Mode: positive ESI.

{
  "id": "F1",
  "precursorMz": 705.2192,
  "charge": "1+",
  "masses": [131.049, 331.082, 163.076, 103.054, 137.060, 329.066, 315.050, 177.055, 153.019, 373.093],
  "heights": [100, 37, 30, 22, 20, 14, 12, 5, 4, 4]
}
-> C37H37O14+; most likely C37H36O14 as [M+H]+. No structure assigned. Retention time: 10.2 min.
Peaks:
- 373.093 C19H17O8+
- 331.082 C17H15O7+
- 329.066 C17H13O7+
- 315.050 C16H11O7+
- 177.055 C10H9O3+
- 163.076 C10H11O2+
- 153.019 C7H5O4+
- 137.060 C8H9O2+
- 131.049 C9H7O+
- 103.054 C8H7+

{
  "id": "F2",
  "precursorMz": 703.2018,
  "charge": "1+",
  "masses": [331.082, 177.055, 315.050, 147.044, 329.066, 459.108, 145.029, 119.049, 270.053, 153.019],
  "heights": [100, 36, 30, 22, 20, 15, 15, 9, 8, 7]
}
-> Tentative composition C37H35O14+. Retention time: 10.5 min.
Peaks:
- 459.108 C26H19O8+
- 331.082 C17H15O7+
- 329.066 C17H13O7+
- 315.050 C16H11O7+
- 177.055 C10H9O3+
- 153.019 C7H5O4+
- 147.044 C9H7O2+
- 145.029 C9H5O2+
- 119.049 C8H7O+

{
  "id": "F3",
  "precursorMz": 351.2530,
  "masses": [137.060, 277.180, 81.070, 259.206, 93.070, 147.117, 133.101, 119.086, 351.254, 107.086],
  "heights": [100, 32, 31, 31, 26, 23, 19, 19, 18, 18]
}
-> A weak lead: MG 18:4, C21H34O4, [M+H]+. Retention time: 11.1 min.
Peaks:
- 351.254 C21H35O4+ precursor
- 277.180 C17H25O3+
- 259.206 C18H27O+
- 147.117 C11H15+
- 137.060 C8H9O2+
- 133.101 C10H13+
- 119.086 C9H11+
- 107.086 C8H11+
- 93.070 C7H9+
- 81.070 C6H9+

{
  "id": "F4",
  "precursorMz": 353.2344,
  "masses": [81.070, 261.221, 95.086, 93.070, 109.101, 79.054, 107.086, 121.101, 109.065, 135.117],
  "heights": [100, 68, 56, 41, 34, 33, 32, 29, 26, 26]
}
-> Tentative composition C20H33O5+. This ion alone may not settle the call. Retention time: 11.8 min.
Peaks:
- 261.221 C18H29O+
- 135.117 C10H15+
- 121.101 C9H13+
- 109.101 C8H13+
- 109.065 C7H9O+
- 107.086 C8H11+
- 95.086 C7H11+
- 93.070 C7H9+
- 81.070 C6H9+
- 79.054 C6H7+

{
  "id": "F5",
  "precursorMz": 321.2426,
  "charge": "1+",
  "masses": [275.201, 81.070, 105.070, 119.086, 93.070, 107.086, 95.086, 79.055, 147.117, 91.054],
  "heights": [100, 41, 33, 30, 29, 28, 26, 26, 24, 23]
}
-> A weak lead: FA 18:4;O ethyl ester, C20H32O3, [M+H]+. Retention time: 11.0 min.
Peaks:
- 275.201 C18H27O2+
- 147.117 C11H15+
- 119.086 C9H11+
- 107.086 C8H11+
- 105.070 C8H9+
- 95.086 C7H11+
- 93.070 C7H9+
- 91.054 C7H7+
- 81.070 C6H9+
- 79.055 C6H7+

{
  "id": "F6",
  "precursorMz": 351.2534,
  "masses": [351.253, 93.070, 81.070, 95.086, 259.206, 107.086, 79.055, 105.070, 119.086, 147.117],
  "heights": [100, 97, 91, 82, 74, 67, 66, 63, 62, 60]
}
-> A weak lead: MG 18:4, C21H34O4, [M+H]+. Retention time: 11.8 min.
Peaks:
- 351.253 C21H35O4+ precursor
- 259.206 C18H27O+
- 147.117 C11H15+
- 119.086 C9H11+
- 107.086 C8H11+
- 105.070 C8H9+
- 95.086 C7H11+
- 93.070 C7H9+
- 81.070 C6H9+
- 79.055 C6H7+

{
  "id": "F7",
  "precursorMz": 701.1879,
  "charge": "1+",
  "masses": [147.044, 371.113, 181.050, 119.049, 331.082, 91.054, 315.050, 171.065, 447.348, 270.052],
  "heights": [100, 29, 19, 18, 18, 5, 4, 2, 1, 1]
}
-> Low-mass fragments fit 91.054 C7H7+. Candidate ion formulas, none certain: C37H33O14+, score 0.49. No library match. Retention time: 10.8 min.

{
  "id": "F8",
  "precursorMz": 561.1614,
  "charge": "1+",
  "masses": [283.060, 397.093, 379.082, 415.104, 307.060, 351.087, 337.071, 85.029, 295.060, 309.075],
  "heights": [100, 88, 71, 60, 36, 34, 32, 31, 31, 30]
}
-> Likely cassiaoccidentalin A, CC1OC(c2c(O)cc3oc(-c4ccc(O)cc4)cc(=O)c3c2O)C(OC2OC(C)C(O)C(O)C2O)C(=O)C1O or a close isomer (C27H28O13, [M+H]+). Class: Flavonoids. Retention time: 9.1 min.
Peaks:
- 415.104 C21H19O9+
- 397.093 C21H17O8+
- 379.082 C21H15O7+
- 351.087 C20H15O6+
- 337.071 C19H13O6+
- 309.075 C18H13O5+
- 307.060 C18H11O5+
- 295.060 C17H11O5+
- 283.060 C16H11O5+
- 85.029 C4H5O2+

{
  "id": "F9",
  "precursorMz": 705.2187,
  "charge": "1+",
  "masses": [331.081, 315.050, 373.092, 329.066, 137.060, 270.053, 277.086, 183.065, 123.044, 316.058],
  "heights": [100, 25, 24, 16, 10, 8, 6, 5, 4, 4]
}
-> Candidate ion formulas, none certain: C37H37O14+, score 0.70. The first would be C37H36O14 as [M+H]+. Under C37H37O14+: fragments: 373.092 C19H17O8+, 331.081 C17H15O7+, 329.066 C17H13O7+, 315.050 C16H11O7+, 277.086 C18H13O3+, 183.065 C9H11O4+, 137.060 C8H9O2+, 123.044 C7H7O2+. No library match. Retention time: 9.8 min.

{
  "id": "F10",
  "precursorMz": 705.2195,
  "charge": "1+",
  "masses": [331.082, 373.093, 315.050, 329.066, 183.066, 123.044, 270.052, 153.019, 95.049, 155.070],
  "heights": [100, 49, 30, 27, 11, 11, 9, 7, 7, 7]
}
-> Low-mass fragments fit 155.070 C8H11O3+, 123.044 C7H7O2+, 95.049 C6H7O+. Candidate ion formulas, none certain: C37H37O14+, score 0.49; C25H41N2O21+, score 0.17. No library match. Retention time: 9.6 min.

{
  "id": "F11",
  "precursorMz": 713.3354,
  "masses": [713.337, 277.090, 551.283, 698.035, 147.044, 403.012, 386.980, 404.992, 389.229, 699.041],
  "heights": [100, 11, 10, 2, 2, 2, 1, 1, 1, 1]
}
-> Neutral losses: C6H10O5 to 551.283. Candidate ion formulas, none certain: C33H54NaO15+, score 0.47. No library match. Retention time: 10.0 min.

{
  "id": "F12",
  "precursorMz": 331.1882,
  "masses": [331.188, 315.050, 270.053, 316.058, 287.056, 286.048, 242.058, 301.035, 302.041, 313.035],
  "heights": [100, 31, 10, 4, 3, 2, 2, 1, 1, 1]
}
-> Tentative composition C18H28NaO4+. This scan alone may not settle the call. Retention time: 10.7 min.

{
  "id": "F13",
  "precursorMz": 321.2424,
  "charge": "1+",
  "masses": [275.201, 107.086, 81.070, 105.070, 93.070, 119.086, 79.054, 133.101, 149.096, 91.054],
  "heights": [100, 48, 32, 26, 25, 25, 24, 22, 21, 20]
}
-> A weak lead: FA 18:4;O ethyl ester, C20H32O3, [M+H]+. Retention time: 11.7 min.
Peaks:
- 275.201 C18H27O2+
- 149.096 C10H13O+
- 133.101 C10H13+
- 119.086 C9H11+
- 107.086 C8H11+
- 105.070 C8H9+
- 93.070 C7H9+
- 91.054 C7H7+
- 81.070 C6H9+
- 79.054 C6H7+

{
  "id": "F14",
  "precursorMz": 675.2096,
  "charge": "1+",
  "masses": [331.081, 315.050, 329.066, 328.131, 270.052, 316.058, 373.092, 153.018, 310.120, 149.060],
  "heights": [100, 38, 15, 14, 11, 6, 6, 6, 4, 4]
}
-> Tentative composition C36H35O13+. Retention time: 9.5 min.
Peaks:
- 373.092 C19H17O8+
- 331.081 C17H15O7+
- 329.066 C17H13O7+
- 328.131 C19H20O5+•
- 315.050 C16H11O7+
- 270.052 C15H10O5+•
- 153.018 C7H5O4+

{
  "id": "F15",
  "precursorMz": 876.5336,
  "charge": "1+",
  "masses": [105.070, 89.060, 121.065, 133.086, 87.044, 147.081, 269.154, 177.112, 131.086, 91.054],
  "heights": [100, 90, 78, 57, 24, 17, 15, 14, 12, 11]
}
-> C44H78NO16+; most likely C44H74O16 as [M+NH4]+. No structure assigned. Retention time: 11.1 min.
Peaks:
- 269.154 C18H21O2+
- 177.112 C8H17O4+
- 147.081 C10H11O+
- 133.086 C6H13O3+
- 131.086 C10H11+
- 121.065 C8H9O+
- 105.070 C8H9+
- 91.054 C7H7+
- 89.060 C4H9O2+
- 87.044 C4H7O2+

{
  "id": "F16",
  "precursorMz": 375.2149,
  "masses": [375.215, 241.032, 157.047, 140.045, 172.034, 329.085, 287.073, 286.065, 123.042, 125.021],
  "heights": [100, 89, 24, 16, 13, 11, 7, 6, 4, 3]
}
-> C20H32NaO5+; most likely C20H32O5 as [M+Na]+. No structure assigned. Retention time: 11.5 min.

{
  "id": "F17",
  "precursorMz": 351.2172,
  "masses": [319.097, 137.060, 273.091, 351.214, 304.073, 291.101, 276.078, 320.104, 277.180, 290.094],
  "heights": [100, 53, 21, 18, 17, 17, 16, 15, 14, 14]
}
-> The ion is C20H31O5+. Much of the strong signal is not assigned to this ion. Retention time: 10.2 min.

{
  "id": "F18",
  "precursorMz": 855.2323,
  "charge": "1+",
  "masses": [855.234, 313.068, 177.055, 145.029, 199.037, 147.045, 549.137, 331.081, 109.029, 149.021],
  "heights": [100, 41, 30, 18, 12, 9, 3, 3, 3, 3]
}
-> Low-mass fragments fit 109.029 C6H5O2+. No confident formula. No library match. Retention time: 10.0 min.

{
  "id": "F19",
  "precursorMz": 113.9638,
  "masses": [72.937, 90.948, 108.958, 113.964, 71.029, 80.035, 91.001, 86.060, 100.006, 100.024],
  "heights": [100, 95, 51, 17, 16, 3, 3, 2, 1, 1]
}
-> Likely iron adduct ion: FeC2H4NO+. Retention time: 9.8 min.

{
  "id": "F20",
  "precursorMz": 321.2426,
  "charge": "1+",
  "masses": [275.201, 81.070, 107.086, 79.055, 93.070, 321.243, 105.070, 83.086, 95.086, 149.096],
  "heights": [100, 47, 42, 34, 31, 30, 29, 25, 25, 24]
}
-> A weak lead: FA 18:4;O ethyl ester, C20H32O3, [M+H]+. Retention time: 10.8 min.
Peaks:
- 321.243 C20H33O3+ precursor
- 275.201 C18H27O2+
- 149.096 C10H13O+
- 107.086 C8H11+
- 105.070 C8H9+
- 95.086 C7H11+
- 93.070 C7H9+
- 83.086 C6H11+
- 81.070 C6H9+
- 79.055 C6H7+

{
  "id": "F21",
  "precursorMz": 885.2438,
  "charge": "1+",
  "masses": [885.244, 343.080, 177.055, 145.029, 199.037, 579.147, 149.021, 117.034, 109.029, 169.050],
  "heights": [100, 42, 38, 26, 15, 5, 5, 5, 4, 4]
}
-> Tentatively COc1cc(C=CC(=O)OCC2OC(COC(C)=O)(OC3OC(COC(C)=O)C(O)C(OC(C)=O)C3OC(C)=O)C(OC(=O)C=Cc3ccc(O)c(OC)c3)C2O)ccc1O or a related isomer (C40H46O21, [M+Na]+). Retention time: 10.0 min.
Ranked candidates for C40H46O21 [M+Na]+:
- COc1cc(C=CC(=O)OCC2OC(COC(C)=O)(OC3OC(COC(C)=O)C(OC(C)=O)C(O)C3OC(C)=O)C(OC(=O)C=Cc3ccc(O)c(OC)c3)C2O)ccc1O: 0.30
- COc1cc(C=CC(=O)OCC2OC(COC(C)=O)(OC3OC(COC(C)=O)C(O)C(OC(C)=O)C3OC(C)=O)C(OC(=O)C=Cc3ccc(O)c(OC)c3)C2O)ccc1O: 0.19
- COc1cc(C=CC(=O)OCC2OC(COC(C)=O)(OC3OC(COC(C)=O)C(OC(C)=O)C(OC(C)=O)C3O)C(OC(=O)C=Cc3ccc(O)c(OC)c3)C2O)ccc1O: 0.12
- COc1cc(C=CC(=O)OCC2OC(CO)(OC3OC(COC(C)=O)C(OC(C)=O)C(OC(C)=O)C3OC(C)=O)C(OC(=O)C=Cc3ccc(O)c(OC)c3)C2O)ccc1O: 0.06
- none of these: 0.33
Peaks:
- 885.244 C40H46NaO21+ precursor
- 579.147 C28H28NaO12+
- 343.080 C16H16NaO7+
- 199.037 C10H8NaO3+
- 177.055 C10H9O3+
- 169.050 C8H9O4+
- 149.021 C6H6NaO3+
- 145.029 C9H5O2+
- 117.034 C8H5O+
- 109.029 C6H5O2+

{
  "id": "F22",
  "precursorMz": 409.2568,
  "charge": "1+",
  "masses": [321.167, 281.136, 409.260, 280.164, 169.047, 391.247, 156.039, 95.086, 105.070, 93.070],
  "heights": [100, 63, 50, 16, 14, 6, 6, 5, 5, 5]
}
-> Tentative composition C21H38NaO6+. This scan alone may not settle the call. Retention time: 11.8 min.
Peaks:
- 409.260 C21H38NaO6+ precursor
- 391.247 C21H36NaO5+
- 321.167 C16H26NaO5+
- 281.136 C13H22NaO5+
- 169.047 C6H10NaO4+
- 105.070 C8H9+
- 95.086 C7H11+
- 93.070 C7H9+

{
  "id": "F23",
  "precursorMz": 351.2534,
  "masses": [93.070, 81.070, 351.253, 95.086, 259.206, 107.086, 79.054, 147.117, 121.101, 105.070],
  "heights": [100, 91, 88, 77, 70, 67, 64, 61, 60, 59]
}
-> A weak lead: MG 18:4, C21H34O4, [M+H]+. Retention time: 11.7 min.
Peaks:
- 351.253 C21H35O4+ precursor
- 259.206 C18H27O+
- 147.117 C11H15+
- 121.101 C9H13+
- 107.086 C8H11+
- 105.070 C8H9+
- 95.086 C7H11+
- 93.070 C7H9+
- 81.070 C6H9+
- 79.054 C6H7+

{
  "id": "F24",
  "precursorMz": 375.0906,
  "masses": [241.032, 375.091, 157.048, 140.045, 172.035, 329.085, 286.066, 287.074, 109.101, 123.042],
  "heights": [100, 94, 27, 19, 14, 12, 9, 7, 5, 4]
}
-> C13H20NaO11+; most likely C13H20O11 as [M+Na]+. No structure assigned. Retention time: 11.3 min.
Peaks:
- 375.091 C13H20NaO11+ precursor
- 329.085 C12H18NaO9+
- 287.074 C10H16NaO8+
- 241.032 C8H10NaO7+
- 157.048 C5H10NaO4+
- 123.042 C5H8NaO2+
- 109.101 C8H13+

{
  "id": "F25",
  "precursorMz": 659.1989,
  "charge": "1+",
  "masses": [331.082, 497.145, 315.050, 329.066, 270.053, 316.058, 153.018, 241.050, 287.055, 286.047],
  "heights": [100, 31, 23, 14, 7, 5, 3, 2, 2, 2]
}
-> Neutral losses: C6H10O5 to 497.145. Candidate ion formulas, none certain: C32H35O15+, score 0.60. The first would be C32H34O15 as [M+H]+. Under C32H35O15+: main product ions: 497.145 C26H25O10+, 331.082 C17H15O7+, 329.066 C17H13O7+, 315.050 C16H11O7+. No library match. Retention time: 9.1 min.

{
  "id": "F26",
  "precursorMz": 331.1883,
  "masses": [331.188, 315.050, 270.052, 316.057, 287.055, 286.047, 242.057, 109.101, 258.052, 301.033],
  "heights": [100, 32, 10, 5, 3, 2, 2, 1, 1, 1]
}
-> Tentative composition C18H28NaO4+. This scan alone may not settle the call. Retention time: 11.4 min.

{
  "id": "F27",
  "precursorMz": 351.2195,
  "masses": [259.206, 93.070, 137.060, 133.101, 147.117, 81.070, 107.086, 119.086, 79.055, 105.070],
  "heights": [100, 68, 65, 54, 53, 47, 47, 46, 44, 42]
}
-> Tentative composition C20H31O5+. Retention time: 11.2 min.
Peaks:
- 259.206 C18H27O+
- 147.117 C11H15+
- 137.060 C8H9O2+
- 133.101 C10H13+
- 119.086 C9H11+
- 107.086 C8H11+
- 105.070 C8H9+
- 93.070 C7H9+
- 81.070 C6H9+
- 79.055 C6H7+

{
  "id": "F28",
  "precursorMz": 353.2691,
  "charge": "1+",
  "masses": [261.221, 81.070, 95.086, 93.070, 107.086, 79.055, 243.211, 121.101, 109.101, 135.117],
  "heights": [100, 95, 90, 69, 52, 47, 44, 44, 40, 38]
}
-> A weak lead: MG 18:3, C21H36O4, [M+H]+. Retention time: 11.6 min.
Peaks:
- 261.221 C18H29O+
- 243.211 C18H27+
- 135.117 C10H15+
- 121.101 C9H13+
- 109.101 C8H13+
- 107.086 C8H11+
- 95.086 C7H11+
- 93.070 C7H9+
- 81.070 C6H9+
- 79.055 C6H7+

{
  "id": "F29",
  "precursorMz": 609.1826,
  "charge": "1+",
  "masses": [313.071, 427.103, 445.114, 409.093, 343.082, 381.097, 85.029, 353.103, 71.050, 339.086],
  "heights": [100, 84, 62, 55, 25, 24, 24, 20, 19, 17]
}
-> Tentatively COc1cc2oc(-c3ccc(O)c(O)c3)cc(=O)c2c(O)c1C1OC(CO)C(O)C(O)C1OC1OC(C)C(O)C(O)C1O or a related isomer (C28H32O15, [M+H]+). Class: Flavonoids. Retention time: 9.1 min.
Peaks:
- 445.114 C22H21O10+
- 427.103 C22H19O9+
- 381.097 C21H17O7+
- 353.103 C20H17O6+
- 343.082 C18H15O7+
- 339.086 C19H15O6+
- 313.071 C17H13O6+
- 85.029 C4H5O2+
- 71.050 C4H7O+

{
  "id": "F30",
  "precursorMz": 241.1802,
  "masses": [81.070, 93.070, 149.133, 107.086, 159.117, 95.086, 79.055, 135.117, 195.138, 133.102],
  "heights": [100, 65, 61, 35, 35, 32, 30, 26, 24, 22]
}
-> A weak lead: FA 12:2;O ethyl ester, C14H24O3, [M+H]+. Retention time: 10.8 min.
Peaks:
- 195.138 C12H19O2+
- 159.117 C12H15+
- 149.133 C11H17+
- 135.117 C10H15+
- 107.086 C8H11+
- 95.086 C7H11+
- 93.070 C7H9+
- 81.070 C6H9+
- 79.055 C6H7+

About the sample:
Study organism: Solanum lycopersicum
MS platform: Q Exactive
Study design: Untargeted LC-MS profiling of tomato (Solanum lycopersicum) tissues, seedlings, soil and endophytic fungi (Ampelomyces, Penicillium). The design compares plant parts and seedling stages.
Extract: methanol-water (1:1)
Method: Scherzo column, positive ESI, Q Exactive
Material: soil
Dataset: Tomato Endophyte Positive Mode
